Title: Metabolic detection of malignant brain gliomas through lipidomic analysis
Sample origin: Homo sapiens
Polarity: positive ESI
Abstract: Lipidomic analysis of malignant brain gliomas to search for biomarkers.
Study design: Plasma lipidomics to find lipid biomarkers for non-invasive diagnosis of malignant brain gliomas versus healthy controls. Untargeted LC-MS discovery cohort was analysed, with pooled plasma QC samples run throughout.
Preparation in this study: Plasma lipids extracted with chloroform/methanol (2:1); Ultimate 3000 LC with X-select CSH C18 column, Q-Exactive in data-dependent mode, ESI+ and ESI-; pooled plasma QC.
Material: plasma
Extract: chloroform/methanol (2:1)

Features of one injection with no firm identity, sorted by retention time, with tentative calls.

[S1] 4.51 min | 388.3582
'57.0708','5' (C4H9+);
'59.0613','3';
'71.0863','9' (C5H11+);
'85.1020','3';
'89.0605','3';
'95.0860','3';
'101.0607','2';
'105.0704','100' (C8H9+);
'122.0969','44' (C8H12N+);
'129.0554','2';
'147.0657','3';
'175.0133','2';
'201.9866','2';
'202.8023','2';
'211.1917','2';
'300.2153','2';
'388.3582','69' (C26H46NO+ (precursor))
Call: Tentatively N-(2-phenylethyl)octadecanamide, CCCCCCCCCCCCCCCCCC(=O)NCCc1ccccc1 or a related isomer (C26H45NO, [M+H]+). The candidate was generated in silico. Class: Fatty Acyls. Estimated probability 0.67.
Possible structures for C26H45NO [M+H]+ (probability): N-(2-phenylethyl)octadecanamide, CCCCCCCCCCCCCCCCCC(=O)NCCc1ccccc1 (in silico): 0.67; none of these: 0.33

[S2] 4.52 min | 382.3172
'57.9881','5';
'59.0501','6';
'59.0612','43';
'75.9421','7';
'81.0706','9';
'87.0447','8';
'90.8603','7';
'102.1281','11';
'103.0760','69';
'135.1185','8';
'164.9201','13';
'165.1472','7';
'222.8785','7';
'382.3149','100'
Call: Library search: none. Tentative formulas, best first: C20H40N5O2+ (score 0.16, explains 58%). By mass alone: 103.0760 C5H11O2+, 102.1281 C6H16N+, 87.0447 C4H7O2+, 81.0706 C6H9+, 59.0612 C2H7N2+, 59.0501 C3H7O+.

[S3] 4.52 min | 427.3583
'57.0707','11' (C4H9+);
'59.0613','10';
'69.0707','28' (C5H9+);
'71.0864','15' (C5H11+);
'81.0707','8' (C6H9+);
'83.0863','9' (C6H11+);
'88.1128','10';
'97.1018','8' (C7H13+);
'111.0446','10' (C6H7O2+);
'129.0551','9';
'147.0658','8';
'149.0963','12' (C10H13O+);
'165.0912','100' (C10H13O2+);
'166.0943','4';
'177.0913','9' (C11H13O2+);
'191.1068','5' (C12H15O2+);
'205.1232','14' (C13H17O2+);
'427.3559','20' (C29H47O2+ (precursor))
Call: Ion C29H47O2+, likely [M+H]+ of C29H46O2; structure open. Estimated probability 0.82.
Possible structures for C29H46O2 [M+H]+ (probability): CC(C)=CCCC(C)=CCCC(C)CCCC1(C)CCc2c(C)c(O)c(C)c(C)c2O1: 0.49; none of these: 0.51

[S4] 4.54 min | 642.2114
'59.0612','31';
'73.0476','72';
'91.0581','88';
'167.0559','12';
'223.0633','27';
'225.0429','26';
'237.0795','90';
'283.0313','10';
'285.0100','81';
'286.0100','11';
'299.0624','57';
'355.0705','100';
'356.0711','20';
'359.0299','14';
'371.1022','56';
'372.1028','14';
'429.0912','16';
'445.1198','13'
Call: Reads as siloxane background ion. Estimated probability 0.95.

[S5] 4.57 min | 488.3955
'57.0708','52' (C4H9+);
'67.0550','5' (C5H7+);
'109.1017','12' (C8H13+);
'127.1121','47' (C8H15O+);
'128.1153','2';
'327.2532','100' (C19H35O4+);
'328.2565','14'
Call: Ion formula probably C27H54NO6+.

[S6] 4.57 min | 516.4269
'53.0327','6';
'57.0708','50' (C4H9+);
'58.0739','8';
'59.0612','36';
'71.0862','66' (C5H11+);
'72.0898','7';
'74.0972','9';
'85.1020','33' (C6H13+);
'88.1128','100';
'90.9775','7';
'101.0607','9' (C5H9O2+);
'102.1282','12';
'111.0448','11' (C6H7O2+);
'124.8909','6';
'129.0553','16' (C6H9O3+);
'296.8551','8';
'298.2482','8';
'303.1276','7'
Call: Composition C29H58NO6+; not identified further. A better scan would help confirm this. Estimated probability 0.97.

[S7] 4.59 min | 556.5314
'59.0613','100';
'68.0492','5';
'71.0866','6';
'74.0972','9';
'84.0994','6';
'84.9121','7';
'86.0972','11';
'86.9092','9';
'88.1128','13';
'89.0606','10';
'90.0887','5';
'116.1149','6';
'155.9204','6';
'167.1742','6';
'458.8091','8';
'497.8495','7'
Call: Ion formula probably C34H70NO4+. A better scan would help confirm this. Much of the strong signal is not assigned to this ion.

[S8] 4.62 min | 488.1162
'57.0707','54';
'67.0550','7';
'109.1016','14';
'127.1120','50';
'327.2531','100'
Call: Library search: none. No confident formula. By mass alone: 109.1016 C8H13+, 67.0550 C5H7+, 57.0707 C4H9+.

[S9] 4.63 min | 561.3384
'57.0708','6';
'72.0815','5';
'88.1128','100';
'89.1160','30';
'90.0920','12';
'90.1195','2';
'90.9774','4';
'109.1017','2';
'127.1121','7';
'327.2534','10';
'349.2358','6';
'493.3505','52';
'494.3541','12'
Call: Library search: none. Tentative formulas, best first: C27H49N2O10+ (score 0.51, explains 71%). Assuming C27H49N2O10+: peaks explained: 349.2358 C16H33N2O6+, 327.2534 C19H35O4+, 127.1121 C8H15O+, 90.0920 C4H12NO+, 88.1128 C5H14N+, 72.0815 C4H10N+, 57.0708 C4H9+.

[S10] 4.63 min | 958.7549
'67.0551','4';
'109.1017','7' (C8H13+);
'127.1121','29' (C8H15O+);
'327.2534','100' (C19H35O4+);
'328.2564','11';
'488.3956','8' (C27H54NO6+)
Call: Ion formula probably C54H104NO12+.

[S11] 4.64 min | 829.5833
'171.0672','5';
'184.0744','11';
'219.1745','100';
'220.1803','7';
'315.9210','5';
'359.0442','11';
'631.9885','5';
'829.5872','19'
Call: Ion formula probably C45H83NO10P+. The selected precursor is its M+1 isotope peak. Estimated probability 0.52.

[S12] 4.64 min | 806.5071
'152.0069','64' (C3H3N3NaO3+);
'203.1434','12' (C14H19O+);
'219.1746','100' (C15H23O+);
'220.1780','19';
'221.1809','7';
'241.1564','28';
'370.1745','45' (C18H25N3NaO4+);
'371.1794','4';
'588.3410','13' (C33H47N3NaO5+);
'806.5086','93' (C48H69N3NaO6+ (precursor))
Call: Tentatively Irganox 3114, CC(C)(C)c1cc(Cn2c(=O)n(Cc3cc(C(C)(C)C)c(O)c(C(C)(C)C)c3)c(=O)n(Cc3cc(C(C)(C)C)c(O)c(C(C)(C)C)c3)c2=O)cc(C(C)(C)C)c1O (C48H69N3O6, [M+Na]+). Class: Benzene and substituted derivatives. Estimated probability 0.69.
Possible structures for C48H69N3O6 [M+Na]+ (probability): Irganox 3114, CC(C)(C)c1cc(Cn2c(=O)n(Cc3cc(C(C)(C)C)c(O)c(C(C)(C)C)c3)c(=O)n(Cc3cc(C(C)(C)C)c(O)c(C(C)(C)C)c3)c2=O)cc(C(C)(C)C)c1O: 0.69; none of these: 0.31

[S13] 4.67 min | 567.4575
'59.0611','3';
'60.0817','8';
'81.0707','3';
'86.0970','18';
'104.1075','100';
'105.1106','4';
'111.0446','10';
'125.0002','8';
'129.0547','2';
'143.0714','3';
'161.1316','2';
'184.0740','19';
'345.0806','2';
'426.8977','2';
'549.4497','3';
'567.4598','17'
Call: Ion formula probably C30H65NO6P+. The selected precursor is its M+1 isotope peak. Estimated probability 0.80.

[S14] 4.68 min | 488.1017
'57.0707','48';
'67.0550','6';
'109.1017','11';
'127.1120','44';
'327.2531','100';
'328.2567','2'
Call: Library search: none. No confident formula. By mass alone: 109.1017 C8H13+, 67.0550 C5H7+, 57.0707 C4H9+.

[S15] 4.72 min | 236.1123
'57.0343','11' (C3H5O+);
'57.0706','3';
'86.0153','2';
'104.0713','10';
'113.0607','16' (C6H9O2+);
'134.0411','2';
'159.0654','100' (C7H11O4+);
'160.0688','4';
'177.0544','3';
'194.1542','4';
'219.0482','9';
'234.0886','2'
Call: [M+NH4]+ of C9H14O6; probably triacetin, CC(=O)OCC(COC(C)=O)OC(C)=O or a near isomer. Estimated probability 0.84.
Possible structures for C9H14O6 [M+NH4]+ (probability): triacetin, CC(=O)OCC(COC(C)=O)OC(C)=O: 0.42; 1,1-diacetyloxypropan-2-yl acetate, CC(=O)OC(C)C(OC(C)=O)OC(C)=O: 0.04; none of these: 0.54

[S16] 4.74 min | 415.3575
'57.0708','4' (C4H9+);
'69.0707','3';
'71.0863','4' (C5H11+);
'85.1018','3';
'95.0862','4' (C7H11+);
'111.0446','2';
'119.0859','15' (C9H11+);
'123.0807','3';
'135.0806','4' (C9H11O+);
'149.0962','2';
'151.0756','100' (C9H11O2+);
'152.0786','6';
'165.0911','5' (C10H13O2+);
'177.0912','31' (C11H13O2+);
'191.1069','24' (C12H15O2+);
'205.1227','16' (C13H17O2+);
'219.1384','2';
'415.3575','16' (C28H47O2+ (precursor))
Call: Ion formula probably C28H47O2+. Class: Prenol lipids. Estimated probability 0.87.
Possible structures for C28H46O2 [M+H]+ (probability): CC(C)=CCCC(C)CCCC(C)CCCC1(C)CCc2cc(O)c(C)c(C)c2O1: 0.28; CC(C)=CCCC(C)CCCC(C)CCCC1(C)CCc2c(C)c(O)cc(C)c2O1: 0.13; none of these: 0.59

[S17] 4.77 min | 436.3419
'57.0708','8' (C4H9+);
'71.0863','16' (C5H11+);
'113.1330','2';
'149.0236','100' (C8H5O3+);
'150.0268','6';
'167.0342','14' (C8H7O4+);
'279.1590','5' (C16H23O4+)
Call: Ion C26H46NO4+, likely [M+NH4]+ of C26H42O4; structure open. Class: Benzene and substituted derivatives. Estimated probability 0.93.
Possible structures for C26H42O4 [M+NH4]+ (probability): Dinonyl phthalate, CCCCCCCCCOC(=O)c1ccccc1C(=O)OCCCCCCCCC: 0.11; Octyl decyl phthalate, CCCCCCCCCCOC(=O)c1ccccc1C(=O)OCCCCCCCC: 0.05; 1-O-heptyl 2-O-undecyl benzene-1,2-dicarboxylate, CCCCCCCCCCCOC(=O)c1ccccc1C(=O)OCCCCCCC: 0.04; bis(2-ethylheptyl) benzene-1,2-dicarboxylate, CCCCCC(CC)COC(=O)c1ccccc1C(=O)OCC(CC)CCCCC: 0.03; none of these: 0.77

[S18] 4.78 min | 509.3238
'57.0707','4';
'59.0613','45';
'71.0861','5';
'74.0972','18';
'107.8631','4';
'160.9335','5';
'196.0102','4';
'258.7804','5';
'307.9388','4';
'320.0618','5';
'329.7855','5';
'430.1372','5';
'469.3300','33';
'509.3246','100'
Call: Composition C27H50KO6+; not identified further. Another ion of the same compound would help confirm this.

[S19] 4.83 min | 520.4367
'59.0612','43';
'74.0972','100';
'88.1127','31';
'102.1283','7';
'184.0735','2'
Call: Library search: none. No confident formula. By mass alone: 102.1283 C6H16N+, 88.1127 C5H14N+, 74.0972 C4H12N+, 59.0612 C2H7N2+.

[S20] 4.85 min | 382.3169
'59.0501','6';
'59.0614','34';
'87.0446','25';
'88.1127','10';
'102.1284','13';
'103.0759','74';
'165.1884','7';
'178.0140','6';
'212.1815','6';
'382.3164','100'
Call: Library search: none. Tentative formulas, best first: C20H40N5O2+ (score 0.08, explains 79%). By mass alone: 103.0759 C5H11O2+, 102.1284 C6H16N+, 88.1127 C5H14N+, 87.0446 C4H7O2+, 59.0614 C2H7N2+, 59.0501 C3H7O+.

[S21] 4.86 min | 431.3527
'55.0554','7' (C4H7+);
'57.0709','22' (C4H9+);
'59.0614','10';
'69.0707','42' (C5H9+);
'71.0866','30' (C5H11+);
'83.0865','26' (C6H11+);
'88.1132','8';
'89.0604','6';
'90.9776','30';
'91.9289','6';
'97.1022','8' (C7H13+);
'119.0859','38' (C9H11+);
'135.0808','7' (C9H11O+);
'158.9648','18';
'167.0704','100' (C9H11O3+);
'177.0916','7' (C11H13O2+);
'226.9527','17';
'431.3531','97' (C28H47O3+ (precursor))
Call: Ion C28H47O3+, likely [M+H]+ of C28H46O3; structure open. A better scan would help confirm this. Estimated probability 0.77.
Possible structures for C28H46O3 [M+H]+ (probability): CC(=CCC1=C(O)C(C)=C(C)C(=O)C1=O)CCCC(C)CCCC(C)CCCC(C)C: 0.11; COC1=C(CC=C(C)CCCC(C)CCCC(C)CCCC(C)C)C(=O)C(C)=CC1=O: 0.11; COC1=CC(=O)C(C)=C(CC=C(C)CCCC(C)CCCC(C)CCCC(C)C)C1=O (in silico): 0.06; Cc1c(O)cc2c(c1C=O)OC(C)(CCCC(C)CCCC(C)CCCC(C)C)CC2: 0.04; CC(=CC(O)C1=CC(=O)C(C)=C(C)C1=O)CCCC(C)CCCC(C)CCCC(C)C: 0.03; none of these: 0.65

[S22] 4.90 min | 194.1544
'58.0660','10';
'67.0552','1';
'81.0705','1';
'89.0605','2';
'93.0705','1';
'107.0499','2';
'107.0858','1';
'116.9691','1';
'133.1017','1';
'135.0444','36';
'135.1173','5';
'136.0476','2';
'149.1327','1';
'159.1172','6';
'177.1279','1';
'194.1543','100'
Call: Ion C12H20NO+, likely [M+H]+ of C12H19NO; structure open.

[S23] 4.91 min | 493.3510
'57.0708','22' (C4H9+);
'59.0613','5';
'60.0815','1';
'67.0550','3' (C5H7+);
'71.0864','8' (C5H11+);
'85.1019','10' (C6H13+);
'102.1284','27';
'103.1315','2';
'109.1016','5' (C8H13+);
'127.1121','20' (C8H15O+);
'141.1645','1' (C10H21+);
'149.0236','9' (C8H5O3+);
'150.0269','1';
'327.2531','19';
'328.2567','1';
'349.2350','14' (C19H34NaO4+);
'350.2390','1';
'493.3506','100' (C27H50NaO6+ (precursor))
Call: Composition C27H50NaO6+; not identified further. Class: Glycerolipids. Estimated probability 0.99.

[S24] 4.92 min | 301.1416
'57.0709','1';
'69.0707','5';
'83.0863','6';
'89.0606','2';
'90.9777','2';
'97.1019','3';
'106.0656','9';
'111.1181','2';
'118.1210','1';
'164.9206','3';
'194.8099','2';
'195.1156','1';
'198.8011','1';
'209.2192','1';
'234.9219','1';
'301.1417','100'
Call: Ion formula probably C16H22NaO4+. May be an in-source fragment.

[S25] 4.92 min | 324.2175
'57.0707','2';
'149.0236','100' (C8H5O3+);
'150.0272','4';
'205.0862','14'
Call: Tentatively 2-O-(3-methylbutyl) 1-O-pentyl benzene-1,2-dicarboxylate, CCCCCOC(=O)c1ccccc1C(=O)OCCC(C)C or a related isomer (C18H26O4, [M+NH4]+). Class: Benzene and substituted derivatives. Estimated probability 0.51.
